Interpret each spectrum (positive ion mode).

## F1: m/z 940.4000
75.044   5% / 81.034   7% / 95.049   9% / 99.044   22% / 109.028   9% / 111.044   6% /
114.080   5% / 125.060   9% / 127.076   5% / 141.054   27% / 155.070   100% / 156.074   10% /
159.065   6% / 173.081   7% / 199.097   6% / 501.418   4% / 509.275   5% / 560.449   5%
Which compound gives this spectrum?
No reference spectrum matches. No formula scored well. Small ions: 127.076 C7H11O2+, 125.060 C7H9O2+, 109.028 C6H5O2+, 95.049 C6H7O+. Observed at 5.7 min.

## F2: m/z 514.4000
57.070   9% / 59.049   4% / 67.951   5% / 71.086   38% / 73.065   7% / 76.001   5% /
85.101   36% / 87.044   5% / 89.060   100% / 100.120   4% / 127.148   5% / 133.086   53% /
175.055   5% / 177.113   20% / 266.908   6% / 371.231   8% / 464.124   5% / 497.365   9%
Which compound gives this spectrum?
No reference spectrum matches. No formula scored well. Small ions: 133.086 C6H13O3+, 89.060 C4H9O2+, 85.101 C6H13+, 73.065 C4H9O+, 71.086 C5H11+, 57.070 C4H9+. Observed at 5.7 min.

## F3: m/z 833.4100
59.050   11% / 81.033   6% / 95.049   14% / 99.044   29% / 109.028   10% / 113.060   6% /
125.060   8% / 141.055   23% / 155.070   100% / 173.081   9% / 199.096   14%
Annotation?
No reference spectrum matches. No formula scored well. Small ions: 141.055 C7H9O3+, 125.060 C7H9O2+, 113.060 C6H9O2+, 59.050 C3H7O+. Observed at 5.8 min.

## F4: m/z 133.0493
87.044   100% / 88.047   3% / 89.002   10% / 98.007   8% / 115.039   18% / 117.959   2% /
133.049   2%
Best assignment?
[M+H]+ of C5H8O4; best candidate, uncertain: Glutaric acid, O=C(O)CCCC(=O)O. Observed at 5.9 min.
Annotated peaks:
87.044 C4H7O2+ (CH2O2 lost)
115.039 C5H7O3+ (H2O lost)
133.049 C5H9O4+ (precursor)
Candidates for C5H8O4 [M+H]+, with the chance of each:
Glutaric acid, O=C(O)CCCC(=O)O, p=0.53
none of these, p=0.47

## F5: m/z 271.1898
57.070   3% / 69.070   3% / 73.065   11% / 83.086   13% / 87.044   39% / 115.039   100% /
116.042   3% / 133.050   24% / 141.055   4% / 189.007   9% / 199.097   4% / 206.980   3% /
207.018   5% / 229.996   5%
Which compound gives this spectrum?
[M+H]+ of C15H26O4; best candidate, uncertain: CC1CCC(C(C)C)C(OC(=O)CCCC(=O)O)C1. Observed at 5.9 min.
Annotated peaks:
73.065 C4H9O+
83.086 C6H11+
87.044 C4H7O2+
115.039 C5H7O3+
133.050 C5H9O4+
199.097 C10H15O4+ (C5H12 lost)
Candidates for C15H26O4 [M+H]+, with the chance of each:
CC1CCC(C(C)C)C(OC(=O)CCCC(=O)O)C1, p=0.67
none of these, p=0.33

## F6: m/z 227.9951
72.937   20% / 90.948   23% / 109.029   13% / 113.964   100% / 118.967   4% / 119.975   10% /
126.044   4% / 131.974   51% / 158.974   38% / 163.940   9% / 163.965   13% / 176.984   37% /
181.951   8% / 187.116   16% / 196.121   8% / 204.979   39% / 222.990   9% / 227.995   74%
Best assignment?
Likely inorganic or metal-containing ion. Observed at 5.9 min.

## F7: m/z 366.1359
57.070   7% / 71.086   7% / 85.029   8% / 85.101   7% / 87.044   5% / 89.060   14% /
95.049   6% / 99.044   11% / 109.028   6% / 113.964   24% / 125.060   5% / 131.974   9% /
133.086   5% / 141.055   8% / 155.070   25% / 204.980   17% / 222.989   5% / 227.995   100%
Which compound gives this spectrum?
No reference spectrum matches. Ranked ion formulas (unconfirmed): C18H24NO5S+, score 0.17. Small ions: 141.055 C7H9O3+, 133.086 C6H13O3+, 95.049 C6H7O+, 89.060 C4H9O2+, 85.101 C6H13+, 85.029 C4H5O2+, 71.086 C5H11+, 57.070 C4H9+. Observed at 5.9 min.

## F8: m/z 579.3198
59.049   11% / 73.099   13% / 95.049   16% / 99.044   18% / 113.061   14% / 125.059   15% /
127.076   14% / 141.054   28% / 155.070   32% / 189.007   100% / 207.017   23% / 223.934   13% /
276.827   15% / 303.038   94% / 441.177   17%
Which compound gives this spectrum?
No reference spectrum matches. No formula scored well. Small ions: 155.070 C8H11O3+, 127.076 C7H11O2+, 113.061 C6H9O2+, 59.049 C3H7O+. Observed at 6.0 min.

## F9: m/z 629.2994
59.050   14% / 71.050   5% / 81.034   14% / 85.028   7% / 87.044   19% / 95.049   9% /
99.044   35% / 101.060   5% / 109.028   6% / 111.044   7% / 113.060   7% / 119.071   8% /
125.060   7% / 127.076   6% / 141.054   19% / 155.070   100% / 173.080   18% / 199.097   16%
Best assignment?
Best ion formula, uncertain: C27H49O16+. Another ion of the same compound would help confirm this. Observed at 6.0 min.
Annotated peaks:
59.050 C3H7O+
71.050 C4H7O+
81.034 C5H5O+
85.028 C4H5O2+
87.044 C4H7O2+
95.049 C6H7O+
99.044 C5H7O2+
101.060 C5H9O2+
109.028 C6H5O2+
111.044 C6H7O2+
113.060 C6H9O2+
119.071 C5H11O3+
125.060 C7H9O2+
127.076 C7H11O2+
141.054 C7H9O3+
155.070 C8H11O3+
173.080 C8H13O4+
199.097 C10H15O4+

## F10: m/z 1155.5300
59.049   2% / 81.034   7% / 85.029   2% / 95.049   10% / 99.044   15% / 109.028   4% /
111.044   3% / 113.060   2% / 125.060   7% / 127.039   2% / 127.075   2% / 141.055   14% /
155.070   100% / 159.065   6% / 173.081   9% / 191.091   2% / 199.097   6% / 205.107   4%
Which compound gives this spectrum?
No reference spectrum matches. No formula scored well. Small ions: 155.070 C8H11O3+, 99.044 C5H7O2+, 81.034 C5H5O+. Observed at 6.0 min.

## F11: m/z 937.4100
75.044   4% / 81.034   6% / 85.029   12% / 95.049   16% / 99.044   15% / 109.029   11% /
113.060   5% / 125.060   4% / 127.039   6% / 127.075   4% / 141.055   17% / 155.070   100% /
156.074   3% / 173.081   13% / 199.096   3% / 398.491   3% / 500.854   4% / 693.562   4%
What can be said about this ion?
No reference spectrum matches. No formula scored well. Small ions: 127.039 C6H7O3+, 109.029 C6H5O2+, 95.049 C6H7O+, 85.029 C4H5O2+, 81.034 C5H5O+. Observed at 6.1 min.

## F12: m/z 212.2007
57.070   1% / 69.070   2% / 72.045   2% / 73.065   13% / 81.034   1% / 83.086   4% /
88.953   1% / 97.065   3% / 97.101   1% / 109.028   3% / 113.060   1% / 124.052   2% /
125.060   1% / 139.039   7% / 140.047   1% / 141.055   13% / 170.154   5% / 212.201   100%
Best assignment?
Composition C13H26NO+; not identified further. Observed at 6.1 min.
Annotated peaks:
57.070 C4H9+
69.070 C5H9+
72.045 C3H6NO+
73.065 C4H9O+
81.034 C5H5O+
83.086 C6H11+
97.065 C6H9O+
97.101 C7H13+
170.154 C10H20NO+ (C3H6 lost)
212.201 C13H26NO+ (precursor)

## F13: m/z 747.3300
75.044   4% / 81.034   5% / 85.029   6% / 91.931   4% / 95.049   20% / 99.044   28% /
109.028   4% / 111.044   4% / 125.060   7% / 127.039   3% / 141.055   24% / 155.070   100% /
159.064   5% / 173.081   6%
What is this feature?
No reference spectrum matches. Ranked ion formulas (unconfirmed): C49H47O7+, score 0.39. Small ions: 125.060 C7H9O2+, 95.049 C6H7O+, 85.029 C4H5O2+, 81.034 C5H5O+. Observed at 6.1 min.

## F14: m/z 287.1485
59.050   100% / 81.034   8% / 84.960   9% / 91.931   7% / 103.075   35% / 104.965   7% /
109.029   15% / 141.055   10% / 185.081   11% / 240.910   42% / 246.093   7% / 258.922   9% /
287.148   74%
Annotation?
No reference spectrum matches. No formula scored well. Small ions: 141.055 C7H9O3+, 109.029 C6H5O2+, 103.075 C5H11O2+, 81.034 C5H5O+, 59.050 C3H7O+. Observed at 6.2 min.

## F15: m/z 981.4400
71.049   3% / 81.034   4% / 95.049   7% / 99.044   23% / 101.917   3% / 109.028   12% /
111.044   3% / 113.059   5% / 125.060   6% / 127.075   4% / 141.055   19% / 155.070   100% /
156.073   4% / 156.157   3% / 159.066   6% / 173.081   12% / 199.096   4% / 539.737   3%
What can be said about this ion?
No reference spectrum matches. No formula scored well. Small ions: 141.055 C7H9O3+, 125.060 C7H9O2+, 99.044 C5H7O2+, 95.049 C6H7O+. Observed at 6.2 min.

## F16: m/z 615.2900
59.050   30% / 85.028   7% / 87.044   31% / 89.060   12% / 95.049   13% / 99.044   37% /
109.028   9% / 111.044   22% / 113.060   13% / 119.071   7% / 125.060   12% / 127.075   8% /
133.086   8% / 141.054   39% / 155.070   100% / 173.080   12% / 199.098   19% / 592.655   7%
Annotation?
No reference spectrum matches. No formula scored well. Small ions: 155.070 C8H11O3+, 133.086 C6H13O3+, 119.071 C5H11O3+, 113.060 C6H9O2+, 111.044 C6H7O2+, 95.049 C6H7O+, 89.060 C4H9O2+, 87.044 C4H7O2+, 85.028 C4H5O2+, 59.050 C3H7O+. Observed at 6.2 min.

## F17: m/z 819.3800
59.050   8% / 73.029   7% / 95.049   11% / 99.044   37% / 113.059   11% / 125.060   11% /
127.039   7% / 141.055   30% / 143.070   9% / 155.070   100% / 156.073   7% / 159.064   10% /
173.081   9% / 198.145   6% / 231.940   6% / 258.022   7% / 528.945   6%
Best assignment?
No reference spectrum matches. No formula scored well. Small ions: 141.055 C7H9O3+, 125.060 C7H9O2+, 73.029 C3H5O2+, 59.050 C3H7O+. Observed at 6.6 min.

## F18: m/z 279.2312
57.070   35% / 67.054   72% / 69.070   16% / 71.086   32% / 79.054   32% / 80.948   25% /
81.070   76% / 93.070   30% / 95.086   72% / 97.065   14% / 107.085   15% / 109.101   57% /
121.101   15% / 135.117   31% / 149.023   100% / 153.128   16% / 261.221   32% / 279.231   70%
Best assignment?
Composition C18H31O2+; not identified further. Likely class: Fatty Acyls. Observed at 6.8 min.
Annotated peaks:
57.070 C4H9+
67.054 C5H7+
69.070 C5H9+
71.086 C5H11+
79.054 C6H7+
81.070 C6H9+
93.070 C7H9+
95.086 C7H11+
97.065 C6H9O+
107.085 C8H11+
109.101 C8H13+
121.101 C9H13+
135.117 C10H15+
153.128 C10H17O+
261.221 C18H29O+ (H2O lost)
279.231 C18H31O2+ (precursor)

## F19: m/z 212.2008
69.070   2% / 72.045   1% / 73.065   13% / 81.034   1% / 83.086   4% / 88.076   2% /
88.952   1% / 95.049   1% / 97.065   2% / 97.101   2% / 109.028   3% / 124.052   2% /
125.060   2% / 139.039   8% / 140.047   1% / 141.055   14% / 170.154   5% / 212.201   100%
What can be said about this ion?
Composition C13H26NO+; not identified further. Observed at 6.8 min.
Annotated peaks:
69.070 C5H9+
72.045 C3H6NO+
73.065 C4H9O+
81.034 C5H5O+
83.086 C6H11+
88.076 C4H10NO+
95.049 C6H7O+
97.065 C6H9O+
97.101 C7H13+
170.154 C10H20NO+ (C3H6 lost)
212.201 C13H26NO+ (precursor)

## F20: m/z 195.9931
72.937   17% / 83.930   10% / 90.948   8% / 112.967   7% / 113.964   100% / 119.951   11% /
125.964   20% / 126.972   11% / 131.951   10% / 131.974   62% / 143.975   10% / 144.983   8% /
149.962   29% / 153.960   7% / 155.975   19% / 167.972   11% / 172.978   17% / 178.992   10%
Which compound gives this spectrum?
Likely inorganic or metal-containing ion. Observed at 6.8 min.

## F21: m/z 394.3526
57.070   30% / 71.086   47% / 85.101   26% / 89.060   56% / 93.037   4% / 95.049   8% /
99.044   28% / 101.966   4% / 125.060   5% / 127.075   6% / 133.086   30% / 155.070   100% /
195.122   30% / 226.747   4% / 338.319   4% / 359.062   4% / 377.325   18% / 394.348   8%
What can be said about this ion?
Ion C21H48NO5+, likely [M+NH4]+ of C21H44O5; structure open. Likely class: Organooxygen compounds. Observed at 7.0 min.
Annotated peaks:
57.070 C4H9+
71.086 C5H11+
85.101 C6H13+
95.049 C6H7O+
99.044 C5H7O2+
125.060 C7H9O2+
127.075 C7H11O2+
195.122 C8H19O5+
377.325 C21H45O5+ (NH3 lost)
Candidates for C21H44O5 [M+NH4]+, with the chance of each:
2-[2-[2-(2-tridecoxyethoxy)ethoxy]ethoxy]ethanol, CCCCCCCCCCCCCOCCOCCOCCOCCO, p=0.44
2-[2-[2-[2-(11-methyldodecoxy)ethoxy]ethoxy]ethoxy]ethanol, CC(C)CCCCCCCCCCOCCOCCOCCOCCO, p=0.05
none of these, p=0.51

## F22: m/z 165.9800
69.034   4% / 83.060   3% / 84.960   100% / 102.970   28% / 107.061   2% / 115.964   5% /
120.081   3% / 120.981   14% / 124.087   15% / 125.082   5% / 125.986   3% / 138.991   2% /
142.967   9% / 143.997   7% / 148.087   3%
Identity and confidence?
Likely inorganic or metal-containing ion. Observed at 7.2 min.

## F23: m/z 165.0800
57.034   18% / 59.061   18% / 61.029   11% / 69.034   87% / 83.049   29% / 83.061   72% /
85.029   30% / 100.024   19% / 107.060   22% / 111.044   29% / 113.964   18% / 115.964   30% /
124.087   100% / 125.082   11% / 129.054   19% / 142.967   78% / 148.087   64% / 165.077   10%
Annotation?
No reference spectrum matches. No formula scored well. Small ions: 111.044 C6H7O2+, 59.061 C2H7N2+, 57.034 C3H5O+. Observed at 7.2 min.

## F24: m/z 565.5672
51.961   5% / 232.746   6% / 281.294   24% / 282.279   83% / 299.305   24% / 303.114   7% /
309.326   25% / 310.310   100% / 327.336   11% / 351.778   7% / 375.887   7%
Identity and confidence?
[M+H]+ of C36H72N2O2; probably N-[2-(hexadecanoylamino)ethyl]octadecanamide, CCCCCCCCCCCCCCCCCC(=O)NCCNC(=O)CCCCCCCCCCCCCCC or a near isomer. Likely class: Fatty Acyls. Observed at 10.0 min.
Annotated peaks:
281.294 C18H37N2+
282.279 C18H36NO+
299.305 C18H39N2O+
309.326 C20H41N2+
310.310 C20H40NO+
327.336 C20H43N2O+
Candidates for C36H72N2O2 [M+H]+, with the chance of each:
N-[2-(hexadecanoylamino)ethyl]octadecanamide, CCCCCCCCCCCCCCCCCC(=O)NCCNC(=O)CCCCCCCCCCCCCCC, p=0.73
none of these, p=0.27

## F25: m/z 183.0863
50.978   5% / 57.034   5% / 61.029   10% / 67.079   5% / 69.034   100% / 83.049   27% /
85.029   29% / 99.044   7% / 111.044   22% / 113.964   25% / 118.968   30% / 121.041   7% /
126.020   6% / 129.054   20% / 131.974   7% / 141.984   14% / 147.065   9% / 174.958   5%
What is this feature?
[M+H]+ of C6H14O6; probably Mannitol, OCC(O)C(O)C(O)C(O)CO or a near isomer. Observed at 11.2 min.
Annotated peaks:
57.034 C3H5O+
61.029 C2H5O2+
69.034 C4H5O+
83.049 C5H7O+
85.029 C4H5O2+ (C2H10O4 lost)
99.044 C5H7O2+ (CH8O4 lost)
111.044 C6H7O2+ (H8O4 lost)
129.054 C6H9O3+ (3 H2O lost)
147.065 C6H11O4+ (2 H2O lost)
Candidates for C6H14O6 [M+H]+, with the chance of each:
Mannitol, OCC(O)C(O)C(O)C(O)CO, p=0.78
none of these, p=0.22

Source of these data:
Species: Homo sapiens
Acquired on: Q Exactive
Extract: 80% methanol
Material: saliva
Time: 12:00 h
Dataset: SEED - Saliva Dataset
Keywords: saliva, human, SEED
Repository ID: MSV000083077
